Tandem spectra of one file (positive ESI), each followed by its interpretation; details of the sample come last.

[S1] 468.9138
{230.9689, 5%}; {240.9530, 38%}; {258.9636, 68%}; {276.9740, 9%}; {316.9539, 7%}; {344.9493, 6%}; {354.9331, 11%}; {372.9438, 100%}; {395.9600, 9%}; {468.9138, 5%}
Reads as inorganic or metal-containing ion. Retention 0.6 min.

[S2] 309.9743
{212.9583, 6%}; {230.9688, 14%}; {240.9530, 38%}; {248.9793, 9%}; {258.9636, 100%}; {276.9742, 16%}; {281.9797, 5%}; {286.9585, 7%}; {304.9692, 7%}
Reads as inorganic or metal-containing ion. Retention 0.6 min.

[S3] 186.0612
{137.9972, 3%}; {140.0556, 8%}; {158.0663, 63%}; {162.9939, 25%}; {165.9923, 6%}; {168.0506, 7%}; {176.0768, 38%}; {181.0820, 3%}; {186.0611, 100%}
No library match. No formula scored well. Losses from the precursor: H2O to 168.0506, CO to 158.0663, CH2O2 to 140.0556. Retention 0.6 min.

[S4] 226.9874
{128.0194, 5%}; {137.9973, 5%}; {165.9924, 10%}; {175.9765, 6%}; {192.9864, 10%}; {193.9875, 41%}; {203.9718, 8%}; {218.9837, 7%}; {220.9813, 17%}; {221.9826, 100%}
Reads as inorganic or metal-containing ion. Retention 0.6 min.

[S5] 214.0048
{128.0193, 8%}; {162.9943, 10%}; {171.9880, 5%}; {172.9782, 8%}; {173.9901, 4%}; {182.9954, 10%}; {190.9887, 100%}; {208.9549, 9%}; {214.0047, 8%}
Reads as inorganic or metal-containing ion. A better scan would help confirm this. Retention 0.6 min.

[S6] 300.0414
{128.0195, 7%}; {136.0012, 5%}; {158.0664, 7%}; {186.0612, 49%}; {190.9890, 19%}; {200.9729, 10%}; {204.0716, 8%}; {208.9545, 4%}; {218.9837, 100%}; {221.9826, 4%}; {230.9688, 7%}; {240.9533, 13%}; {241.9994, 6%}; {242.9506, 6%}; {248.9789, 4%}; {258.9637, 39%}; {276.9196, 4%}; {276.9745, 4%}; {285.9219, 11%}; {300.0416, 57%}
Reads as inorganic or metal-containing ion. A better scan would help confirm this. Retention 0.6 min.

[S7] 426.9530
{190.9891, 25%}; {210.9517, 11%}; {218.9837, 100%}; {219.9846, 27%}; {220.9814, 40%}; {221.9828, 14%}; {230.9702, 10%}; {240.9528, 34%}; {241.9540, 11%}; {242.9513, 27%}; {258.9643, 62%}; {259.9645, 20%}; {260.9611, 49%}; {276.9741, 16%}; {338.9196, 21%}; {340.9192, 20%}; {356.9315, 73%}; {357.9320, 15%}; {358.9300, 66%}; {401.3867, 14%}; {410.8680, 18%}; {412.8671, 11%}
Reads as inorganic or metal-containing ion. Retention 0.6 min.

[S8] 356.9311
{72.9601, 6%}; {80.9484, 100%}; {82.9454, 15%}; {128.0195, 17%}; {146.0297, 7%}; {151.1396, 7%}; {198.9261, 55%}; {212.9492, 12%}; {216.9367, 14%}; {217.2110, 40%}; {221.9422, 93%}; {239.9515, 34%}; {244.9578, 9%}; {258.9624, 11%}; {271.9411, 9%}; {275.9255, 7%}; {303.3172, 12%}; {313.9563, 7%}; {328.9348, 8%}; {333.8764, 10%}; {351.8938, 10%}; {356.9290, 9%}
Reads as inorganic or metal-containing ion. Retention 0.6 min.

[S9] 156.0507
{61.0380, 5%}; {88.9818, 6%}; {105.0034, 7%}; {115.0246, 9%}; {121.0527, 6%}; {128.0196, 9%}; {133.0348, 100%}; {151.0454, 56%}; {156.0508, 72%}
Likely magnesium adduct ion: MgC5H10NO3+. A better scan would help confirm this. Retention 0.6 min.

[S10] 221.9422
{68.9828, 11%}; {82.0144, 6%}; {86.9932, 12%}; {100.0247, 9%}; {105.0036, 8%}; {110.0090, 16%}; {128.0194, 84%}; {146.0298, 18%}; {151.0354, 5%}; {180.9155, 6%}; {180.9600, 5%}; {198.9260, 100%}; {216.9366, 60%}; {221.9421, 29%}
Reads as metal adduct ion. Retention 0.7 min.

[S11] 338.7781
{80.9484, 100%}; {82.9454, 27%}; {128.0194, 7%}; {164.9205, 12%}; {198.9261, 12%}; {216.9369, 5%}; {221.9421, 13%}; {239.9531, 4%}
Reads as inorganic or metal-containing ion. Retention 0.7 min.

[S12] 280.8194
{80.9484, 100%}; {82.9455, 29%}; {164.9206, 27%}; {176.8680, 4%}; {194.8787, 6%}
Reads as inorganic or metal-containing ion. Retention 0.7 min.

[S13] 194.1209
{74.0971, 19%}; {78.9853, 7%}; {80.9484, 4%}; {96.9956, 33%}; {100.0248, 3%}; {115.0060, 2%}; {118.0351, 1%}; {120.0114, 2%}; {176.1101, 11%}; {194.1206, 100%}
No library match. No formula scored well. Losses from the precursor: H2O to 176.1101. Small ions: 74.0971 C4H12N+. Retention 0.7 min.

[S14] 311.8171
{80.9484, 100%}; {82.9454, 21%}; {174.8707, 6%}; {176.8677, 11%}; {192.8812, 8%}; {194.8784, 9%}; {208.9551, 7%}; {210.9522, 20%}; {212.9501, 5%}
Reads as inorganic or metal-containing ion. Retention 0.7 min.

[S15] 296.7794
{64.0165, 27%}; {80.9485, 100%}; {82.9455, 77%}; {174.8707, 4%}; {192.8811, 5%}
Reads as inorganic or metal-containing ion. Retention 0.7 min.

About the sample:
Source given for the study: environmental samples
Instrument: Q Exactive HF
Preparation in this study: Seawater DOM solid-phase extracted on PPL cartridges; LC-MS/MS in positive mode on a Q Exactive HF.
Setting: ocean cast 12
Material: seawater dissolved organic matter
Method: LC-MS/MS positive mode, Q Exactive HF
Extract: PPL solid-phase extraction
Title: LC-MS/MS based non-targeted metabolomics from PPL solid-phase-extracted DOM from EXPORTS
